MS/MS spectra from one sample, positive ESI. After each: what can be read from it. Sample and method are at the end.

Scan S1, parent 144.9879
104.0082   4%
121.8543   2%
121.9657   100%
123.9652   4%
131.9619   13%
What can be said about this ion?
Reads as inorganic or metal-containing ion. Retention time: 3.2 min.

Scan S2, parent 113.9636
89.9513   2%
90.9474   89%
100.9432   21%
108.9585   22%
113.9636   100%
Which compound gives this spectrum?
Reads as inorganic or metal-containing ion. Retention time: 3.3 min.

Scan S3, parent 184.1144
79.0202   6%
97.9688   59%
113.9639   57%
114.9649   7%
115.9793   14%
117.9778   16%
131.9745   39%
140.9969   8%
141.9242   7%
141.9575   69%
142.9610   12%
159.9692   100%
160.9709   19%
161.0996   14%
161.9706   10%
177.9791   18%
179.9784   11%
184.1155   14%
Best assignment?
Reads as inorganic or metal-containing ion. Retention time: 3.3 min.

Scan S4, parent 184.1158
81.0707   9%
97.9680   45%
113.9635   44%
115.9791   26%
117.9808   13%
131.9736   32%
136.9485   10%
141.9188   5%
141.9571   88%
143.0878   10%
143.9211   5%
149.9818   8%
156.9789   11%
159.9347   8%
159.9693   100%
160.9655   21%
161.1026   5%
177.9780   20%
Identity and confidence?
Reads as inorganic or metal-containing ion. Retention time: 3.3 min.

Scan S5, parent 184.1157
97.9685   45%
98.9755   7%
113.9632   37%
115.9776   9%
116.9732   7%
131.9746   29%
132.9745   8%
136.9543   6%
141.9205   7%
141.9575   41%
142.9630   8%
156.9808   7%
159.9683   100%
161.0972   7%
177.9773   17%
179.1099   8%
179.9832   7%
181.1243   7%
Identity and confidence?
Reads as inorganic or metal-containing ion. Retention time: 3.3 min.

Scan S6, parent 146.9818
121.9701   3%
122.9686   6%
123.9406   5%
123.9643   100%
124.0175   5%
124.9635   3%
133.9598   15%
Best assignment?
Reads as inorganic or metal-containing ion. Retention time: 3.4 min.

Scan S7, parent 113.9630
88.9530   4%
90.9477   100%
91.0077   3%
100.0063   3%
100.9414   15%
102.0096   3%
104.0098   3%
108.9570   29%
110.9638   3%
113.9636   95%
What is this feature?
Reads as inorganic or metal-containing ion. Retention time: 3.5 min.

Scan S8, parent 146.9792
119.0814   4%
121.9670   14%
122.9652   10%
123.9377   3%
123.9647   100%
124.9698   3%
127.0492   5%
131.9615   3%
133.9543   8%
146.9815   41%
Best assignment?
Reads as inorganic or metal-containing ion. Retention time: 3.6 min.

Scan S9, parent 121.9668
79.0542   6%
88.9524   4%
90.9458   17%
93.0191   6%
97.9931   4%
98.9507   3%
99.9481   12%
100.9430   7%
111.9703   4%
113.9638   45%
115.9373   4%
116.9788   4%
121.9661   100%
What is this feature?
Reads as inorganic or metal-containing ion. Retention time: 3.6 min.

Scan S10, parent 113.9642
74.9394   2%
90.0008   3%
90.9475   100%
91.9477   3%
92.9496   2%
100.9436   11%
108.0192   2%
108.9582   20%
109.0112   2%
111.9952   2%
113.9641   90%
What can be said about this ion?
Reads as inorganic or metal-containing ion. Retention time: 3.6 min.

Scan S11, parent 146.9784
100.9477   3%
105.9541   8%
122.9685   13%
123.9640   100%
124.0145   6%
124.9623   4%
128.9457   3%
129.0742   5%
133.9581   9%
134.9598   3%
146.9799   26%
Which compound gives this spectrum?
Reads as inorganic or metal-containing ion. Retention time: 3.7 min.

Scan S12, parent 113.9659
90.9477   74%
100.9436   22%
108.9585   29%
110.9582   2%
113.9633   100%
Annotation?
Reads as inorganic or metal-containing ion. This scan alone may not settle the call. Retention time: 3.7 min.

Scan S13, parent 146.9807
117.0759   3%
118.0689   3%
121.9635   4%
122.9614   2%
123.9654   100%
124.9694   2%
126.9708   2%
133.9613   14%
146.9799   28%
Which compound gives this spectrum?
Reads as inorganic or metal-containing ion. Retention time: 3.7 min.

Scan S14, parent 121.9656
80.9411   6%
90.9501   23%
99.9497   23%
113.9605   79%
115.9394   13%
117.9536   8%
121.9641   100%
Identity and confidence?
Reads as inorganic or metal-containing ion. This scan alone may not settle the call. Retention time: 3.8 min.

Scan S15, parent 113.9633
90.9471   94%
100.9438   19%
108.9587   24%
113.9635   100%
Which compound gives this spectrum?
Reads as inorganic or metal-containing ion. Retention time: 3.8 min.

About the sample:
MS platform: maXis
Study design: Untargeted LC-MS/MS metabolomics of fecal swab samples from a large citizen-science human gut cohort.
Run type: blank
Title: AmericanGut3K dataset
